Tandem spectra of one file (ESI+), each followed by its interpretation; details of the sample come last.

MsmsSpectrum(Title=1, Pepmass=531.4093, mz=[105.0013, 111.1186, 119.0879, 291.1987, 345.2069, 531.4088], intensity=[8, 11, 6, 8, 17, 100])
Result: [M+H]+ of C30H58O5S; a weak lead is CCCCCCCCCCCCOC(=O)CCSCCC(=O)OCCCCCCC(O)CCCCC or something close to it. Likely class: Carboxylic acids and derivatives. RT = 5.7 min.
Peak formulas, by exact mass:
- 105.0013 C3H5O2S+
- 119.0879 C6H15S+
- 291.1987 C15H31O3S+
- 345.2069 C18H33O4S+
- 531.4088 C30H59O5S+ precursor
Possible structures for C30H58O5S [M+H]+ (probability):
- CCCCCCCCCCCCOC(=O)CCSCCC(=O)OCCCCCCC(O)CCCCC: 0.46
- Didodecyl 3,3'-sulphinylbispropionate, CCCCCCCCCCCCOC(=O)CC[S+]([O-])CCC(=O)OCCCCCCCCCCCC: 0.36
- not listed: 0.18

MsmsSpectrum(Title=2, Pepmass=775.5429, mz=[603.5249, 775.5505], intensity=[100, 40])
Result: Likely formula C42H79O10P ([M+H]+, ion C42H80O10P+). RT = 6.0 min

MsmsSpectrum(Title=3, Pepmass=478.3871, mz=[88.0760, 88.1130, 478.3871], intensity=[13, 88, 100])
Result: Tentative composition C29H52NO4+. RT = 7.0 min.
Peak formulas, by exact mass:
- 88.0760 C4H10NO+
- 88.1130 C5H14N+
- 478.3871 C29H52NO4+ precursor

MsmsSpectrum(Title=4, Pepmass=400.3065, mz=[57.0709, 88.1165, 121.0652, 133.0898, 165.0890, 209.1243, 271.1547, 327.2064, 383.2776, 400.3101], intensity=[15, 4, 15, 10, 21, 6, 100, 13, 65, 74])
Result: By mass alone: 57.0709 C4H9+. Tentative formulas, best first: C22H42NO5+ 0.33. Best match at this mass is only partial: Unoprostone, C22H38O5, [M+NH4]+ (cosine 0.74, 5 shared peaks). RT = 7.5 min

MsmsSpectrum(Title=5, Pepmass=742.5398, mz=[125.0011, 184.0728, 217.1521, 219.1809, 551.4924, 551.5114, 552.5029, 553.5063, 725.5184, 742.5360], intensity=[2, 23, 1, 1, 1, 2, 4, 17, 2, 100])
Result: Tentative composition C41H77NO8P+. RT = 5.6 min.
Peak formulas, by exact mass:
- 184.0728 C5H15NO4P+
- 742.5360 C41H77NO8P+ precursor

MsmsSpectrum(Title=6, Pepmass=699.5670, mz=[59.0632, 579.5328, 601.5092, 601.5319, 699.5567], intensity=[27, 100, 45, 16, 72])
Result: Reads as inorganic or metal-containing ion. RT = 7.5 min

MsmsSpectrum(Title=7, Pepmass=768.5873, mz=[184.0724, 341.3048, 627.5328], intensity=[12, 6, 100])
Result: Likely formula C44H82NO7P ([M+H]+, ion C44H83NO7P+). RT = 6.8 min.
Peak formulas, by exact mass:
- 184.0724 C5H15NO4P+
- 341.3048 C21H41O3+
- 627.5328 C41H71O4+

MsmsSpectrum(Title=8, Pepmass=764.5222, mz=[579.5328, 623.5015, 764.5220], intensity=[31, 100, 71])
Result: Composition C43H75NO8P+; not identified further. RT = 6.3 min

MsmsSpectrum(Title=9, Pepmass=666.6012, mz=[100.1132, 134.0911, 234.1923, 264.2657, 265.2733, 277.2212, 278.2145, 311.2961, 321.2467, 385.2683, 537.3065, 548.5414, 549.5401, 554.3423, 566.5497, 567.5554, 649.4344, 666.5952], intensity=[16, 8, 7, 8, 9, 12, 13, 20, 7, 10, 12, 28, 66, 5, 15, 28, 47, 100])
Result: Tentative composition C41H80NO5+. Likely class: Glycerolipids. RT = 7.5 min.
Peak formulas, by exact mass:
- 311.2961 C20H39O2+
- 548.5414 C36H70NO2+
- 549.5401 C40H69+
- 566.5497 C36H72NO3+
- 666.5952 C41H80NO5+ precursor

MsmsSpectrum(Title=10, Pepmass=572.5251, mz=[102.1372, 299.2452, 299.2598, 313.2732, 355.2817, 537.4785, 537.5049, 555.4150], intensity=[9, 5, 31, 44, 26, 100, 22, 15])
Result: Composition C34H70NO5+; not identified further. RT = 7.6 min

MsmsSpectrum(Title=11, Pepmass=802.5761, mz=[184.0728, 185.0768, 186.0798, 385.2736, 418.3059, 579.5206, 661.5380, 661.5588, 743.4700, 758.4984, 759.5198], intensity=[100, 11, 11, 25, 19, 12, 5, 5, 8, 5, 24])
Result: Composition C47H81NO7P+; not identified further. Likely class: Glycerophospholipids. This scan alone may not settle the call. RT = 7.3 min.
Peak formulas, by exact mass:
- 184.0728 C5H15NO4P+
- 418.3059 C22H45NO4P+
- 661.5588 C45H73O3+
- 759.5198 C44H74NO7P+•

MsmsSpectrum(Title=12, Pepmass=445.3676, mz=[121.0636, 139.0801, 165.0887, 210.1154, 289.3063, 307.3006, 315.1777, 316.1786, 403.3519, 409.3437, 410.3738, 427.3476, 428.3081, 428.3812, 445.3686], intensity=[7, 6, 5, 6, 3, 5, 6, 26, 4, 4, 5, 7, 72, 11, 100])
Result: Tentative composition C29H49O3+. The call may need more than this one scan. RT = 6.8 min

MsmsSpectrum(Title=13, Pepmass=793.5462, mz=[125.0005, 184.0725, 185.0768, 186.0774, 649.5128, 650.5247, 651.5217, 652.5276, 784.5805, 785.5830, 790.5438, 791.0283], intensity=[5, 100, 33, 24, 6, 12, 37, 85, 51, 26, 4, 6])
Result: Tentative composition C44H78N2O8P+. RT = 6.4 min

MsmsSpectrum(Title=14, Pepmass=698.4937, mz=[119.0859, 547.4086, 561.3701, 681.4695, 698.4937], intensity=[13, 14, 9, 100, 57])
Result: Tentative composition C42H68NO7+. RT = 6.0 min.
Peak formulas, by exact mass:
- 119.0859 C9H11+
- 681.4695 C42H65O7+ (loss of NH3)
- 698.4937 C42H68NO7+ precursor
Possible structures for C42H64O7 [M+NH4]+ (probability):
- CCCCCCCCCCCCCCCCCC(=O)OCC(O)C1OC(c2ccc(C)c(C)c2)OC2COC(c3ccc(C)c(C)c3)OC21: 0.14
- not listed: 0.86

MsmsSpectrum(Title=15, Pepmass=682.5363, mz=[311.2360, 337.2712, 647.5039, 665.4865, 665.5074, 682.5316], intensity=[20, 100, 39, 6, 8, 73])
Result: Neutral losses: H2O + NH3 to 647.5039. Tentative formulas, best first: C38H72N3O7+ 0.21. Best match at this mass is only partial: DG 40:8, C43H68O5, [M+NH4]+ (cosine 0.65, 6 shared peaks). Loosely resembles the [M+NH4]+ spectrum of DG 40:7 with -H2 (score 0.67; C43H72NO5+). RT = 7.1 min

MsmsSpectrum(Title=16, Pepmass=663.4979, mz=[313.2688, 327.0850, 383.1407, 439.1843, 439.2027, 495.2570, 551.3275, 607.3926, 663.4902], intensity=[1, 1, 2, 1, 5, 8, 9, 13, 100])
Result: Tentative composition C41H68NaO5+. This ion alone may not settle the call. RT = 7.5 min

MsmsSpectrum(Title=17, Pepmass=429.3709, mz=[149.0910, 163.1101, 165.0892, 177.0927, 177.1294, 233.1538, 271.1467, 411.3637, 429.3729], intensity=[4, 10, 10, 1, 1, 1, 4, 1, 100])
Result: Tentative composition C29H49O2+. This scan alone may not settle the call. RT = 6.8 min

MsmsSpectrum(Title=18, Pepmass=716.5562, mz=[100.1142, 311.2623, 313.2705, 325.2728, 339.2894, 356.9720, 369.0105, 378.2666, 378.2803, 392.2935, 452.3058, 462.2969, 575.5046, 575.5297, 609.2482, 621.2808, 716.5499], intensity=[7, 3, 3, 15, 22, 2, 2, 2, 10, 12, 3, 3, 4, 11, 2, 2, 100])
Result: No formula scored well. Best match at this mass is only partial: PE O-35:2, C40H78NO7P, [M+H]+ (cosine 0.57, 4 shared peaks). RT = 7.5 min

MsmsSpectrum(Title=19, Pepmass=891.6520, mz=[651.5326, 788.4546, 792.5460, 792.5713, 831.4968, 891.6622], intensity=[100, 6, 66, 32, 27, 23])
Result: Tentative composition C49H93N2NaO8P+. This ion alone may not settle the call. RT = 6.9 min.
Peak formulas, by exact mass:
- 792.5460 C43H80NNaO8P+ (loss of C6H13N)
- 891.6622 C49H93N2NaO8P+ precursor

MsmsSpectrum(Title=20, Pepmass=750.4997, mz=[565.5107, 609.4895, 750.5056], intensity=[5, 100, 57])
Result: Tentative composition C42H73NO8P+. Likely class: Glycerophospholipids. RT = 5.9 min.
Peak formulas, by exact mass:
- 609.4895 C40H65O4+
- 750.5056 C42H73NO8P+ precursor

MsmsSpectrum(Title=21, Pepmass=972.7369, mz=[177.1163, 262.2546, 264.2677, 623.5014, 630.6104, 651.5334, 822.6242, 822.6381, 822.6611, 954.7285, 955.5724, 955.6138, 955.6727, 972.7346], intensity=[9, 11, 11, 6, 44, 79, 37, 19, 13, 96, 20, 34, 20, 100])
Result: Likely the lipid Hex2Cer 42:2;O2 (C54H101NO13, [M+H]+). RT = 7.7 min

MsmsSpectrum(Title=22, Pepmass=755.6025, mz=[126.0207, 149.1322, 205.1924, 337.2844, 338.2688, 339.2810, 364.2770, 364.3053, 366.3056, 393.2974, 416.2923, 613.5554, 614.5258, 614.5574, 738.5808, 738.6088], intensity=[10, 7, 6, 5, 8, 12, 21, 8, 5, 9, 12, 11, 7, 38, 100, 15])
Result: Neutral losses: NH3 to 738.5808. By mass alone: 149.1322 C11H17+. Tentative formulas, best first: C43H84N2O6P+ 0.10. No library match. RT = 7.4 min

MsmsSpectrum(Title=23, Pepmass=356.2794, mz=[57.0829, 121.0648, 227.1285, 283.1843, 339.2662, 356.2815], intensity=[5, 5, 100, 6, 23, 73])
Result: Tentative composition C20H38NO4+. RT = 7.6 min.
Peak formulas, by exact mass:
- 121.0648 C8H9O+
- 227.1285 C12H19O4+
- 356.2815 C20H38NO4+ precursor

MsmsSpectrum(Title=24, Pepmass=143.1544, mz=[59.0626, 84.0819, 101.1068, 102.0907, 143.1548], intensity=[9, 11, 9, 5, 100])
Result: Likely formula C8H18N2 ([M+H]+, ion C8H19N2+). Likely class: Organonitrogen compounds. RT = 5.5 min.
Peak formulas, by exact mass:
- 84.0819 C5H10N+ (loss of C3H9N)
- 101.1068 C5H13N2+ (loss of C3H6)
- 143.1548 C8H19N2+ precursor
Possible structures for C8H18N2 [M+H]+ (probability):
- N,N'-di(propan-2-yl)ethene-1,2-diamine, CC(C)NC=CNC(C)C: 0.06
- N,N'-di(propan-2-yl)ethanimidamide, CC(=NC(C)C)NC(C)C: 0.06
- not listed: 0.88

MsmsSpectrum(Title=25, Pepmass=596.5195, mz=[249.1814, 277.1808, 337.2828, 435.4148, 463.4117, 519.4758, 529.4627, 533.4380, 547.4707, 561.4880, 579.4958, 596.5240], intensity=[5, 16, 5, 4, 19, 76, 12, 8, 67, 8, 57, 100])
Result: Tentative composition C36H70NO5+. RT = 7.2 min.
Peak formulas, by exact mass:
- 277.1808 C17H25O3+
- 463.4117 C30H55O3+
- 519.4758 C34H63O3+ (loss of C2H7NO2)
- 529.4627 C35H61O3+ (loss of CH9NO2)
- 547.4707 C35H63O4+ (loss of CH7NO)
- 561.4880 C36H65O4+ (loss of H2O + NH3)
- 579.4958 C36H67O5+ (loss of NH3)
- 596.5240 C36H70NO5+ precursor

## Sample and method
Sample origin: Rattus norvegicus
Study design: Rats selectively bred for low (LCR) or high (HCR) running capacity were sampled at rest or after 10 minutes of exercise. Mitochondria isolated from gastrocnemius muscle were profiled by lipidomics-style LC-MS. The design compares exercise versus rest and the two lines.
Material: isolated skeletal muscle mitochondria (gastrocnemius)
Strain: low capacity runner (LCR)
Treatment: rest (no exercise)
Method: positive mode
Title: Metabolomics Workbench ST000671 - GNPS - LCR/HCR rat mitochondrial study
Tags: Metabolomics Workbench, ST000671, MS analysis
